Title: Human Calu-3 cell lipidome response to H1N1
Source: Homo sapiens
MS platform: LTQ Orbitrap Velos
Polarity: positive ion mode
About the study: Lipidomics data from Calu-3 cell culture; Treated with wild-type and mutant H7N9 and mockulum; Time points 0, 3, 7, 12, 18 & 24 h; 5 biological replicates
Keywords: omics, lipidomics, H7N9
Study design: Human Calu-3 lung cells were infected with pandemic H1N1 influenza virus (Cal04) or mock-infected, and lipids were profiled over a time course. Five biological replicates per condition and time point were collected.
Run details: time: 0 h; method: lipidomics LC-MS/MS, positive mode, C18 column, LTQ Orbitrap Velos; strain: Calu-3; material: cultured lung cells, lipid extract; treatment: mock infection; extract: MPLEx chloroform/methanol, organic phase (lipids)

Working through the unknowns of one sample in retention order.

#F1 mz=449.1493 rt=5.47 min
393.086 : 100% (C15H23O8P2+ loss of C4H8)
337.023 : 56% (C11H15O8P2+)
449.147 : 15% (precursor)
260.992 : 12% (C5H11O8P2+)
Interpretation: Ion formula probably C19H31O8P2+. This scan alone may not settle the call. (p = 0.71).
Structure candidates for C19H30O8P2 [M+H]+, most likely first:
  CC(C)(C)c1ccc(OP2(=O)OCC3(COP(=O)(O)OC3)CO2)c(C(C)(C)C)c1 (0.32)
  other (0.68)

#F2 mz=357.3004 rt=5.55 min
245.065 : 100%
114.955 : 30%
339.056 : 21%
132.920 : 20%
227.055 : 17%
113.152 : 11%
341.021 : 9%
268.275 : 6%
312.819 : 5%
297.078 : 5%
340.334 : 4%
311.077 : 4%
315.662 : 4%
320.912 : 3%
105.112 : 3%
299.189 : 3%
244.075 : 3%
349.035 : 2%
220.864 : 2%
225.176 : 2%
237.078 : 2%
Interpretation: Ion formula probably C21H41O4+. This scan alone may not settle the call. Much of the strong signal is not assigned to this ion.

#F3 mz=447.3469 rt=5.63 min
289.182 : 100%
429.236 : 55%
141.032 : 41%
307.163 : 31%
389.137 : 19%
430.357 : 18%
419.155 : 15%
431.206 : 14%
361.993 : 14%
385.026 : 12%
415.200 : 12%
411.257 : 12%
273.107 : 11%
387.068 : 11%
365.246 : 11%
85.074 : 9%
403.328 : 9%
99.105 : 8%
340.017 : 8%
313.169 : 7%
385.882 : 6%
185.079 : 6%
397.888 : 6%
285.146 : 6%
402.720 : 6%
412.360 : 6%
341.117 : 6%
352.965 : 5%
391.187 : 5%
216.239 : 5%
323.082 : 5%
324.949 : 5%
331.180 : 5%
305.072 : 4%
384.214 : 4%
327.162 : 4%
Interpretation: Ion formula probably C28H47O4+. Much of the strong signal is not assigned to this ion.

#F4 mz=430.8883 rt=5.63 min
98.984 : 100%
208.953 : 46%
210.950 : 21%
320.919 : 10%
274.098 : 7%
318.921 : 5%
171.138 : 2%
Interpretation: Reads as inorganic or metal-containing ion. (p = 0.80)

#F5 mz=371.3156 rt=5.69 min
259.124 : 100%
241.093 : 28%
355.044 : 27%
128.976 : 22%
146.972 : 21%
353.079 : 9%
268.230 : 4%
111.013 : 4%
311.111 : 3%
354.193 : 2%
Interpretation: The ion is C22H43O4+. This scan alone may not settle the call. Much of the strong signal is not assigned to this ion.

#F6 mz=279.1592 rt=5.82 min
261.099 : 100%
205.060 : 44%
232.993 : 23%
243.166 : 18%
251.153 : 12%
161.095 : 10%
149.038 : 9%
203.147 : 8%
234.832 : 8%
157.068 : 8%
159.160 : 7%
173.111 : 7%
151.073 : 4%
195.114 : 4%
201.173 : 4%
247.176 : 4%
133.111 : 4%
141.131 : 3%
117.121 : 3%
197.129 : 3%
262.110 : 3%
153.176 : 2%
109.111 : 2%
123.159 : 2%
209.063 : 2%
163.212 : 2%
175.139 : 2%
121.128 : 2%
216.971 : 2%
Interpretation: The ion is C16H23O4+. This scan alone may not settle the call. Much of the strong signal is not assigned to this ion.

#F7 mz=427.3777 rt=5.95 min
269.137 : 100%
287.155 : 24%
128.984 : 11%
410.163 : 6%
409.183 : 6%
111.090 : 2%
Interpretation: The ion is C26H51O4+. This scan alone may not settle the call. Much of the strong signal is not assigned to this ion.

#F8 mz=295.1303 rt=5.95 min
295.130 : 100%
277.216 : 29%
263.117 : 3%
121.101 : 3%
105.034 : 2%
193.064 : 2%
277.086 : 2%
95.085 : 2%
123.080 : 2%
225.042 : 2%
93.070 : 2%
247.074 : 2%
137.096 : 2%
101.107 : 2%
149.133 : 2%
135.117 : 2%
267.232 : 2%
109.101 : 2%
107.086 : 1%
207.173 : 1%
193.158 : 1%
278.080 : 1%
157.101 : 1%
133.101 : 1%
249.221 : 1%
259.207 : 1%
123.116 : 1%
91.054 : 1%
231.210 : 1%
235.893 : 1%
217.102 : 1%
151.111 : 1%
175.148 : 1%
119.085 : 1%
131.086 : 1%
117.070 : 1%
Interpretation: Low-mass fragments fit 149.133 C11H17+, 137.096 C9H13O+, 135.117 C10H15+, 123.080 C8H11O+, 121.101 C9H13+, 109.101 C8H13+, 101.107 C5H13N2+, 95.085 C7H11+, 93.070 C7H9+.
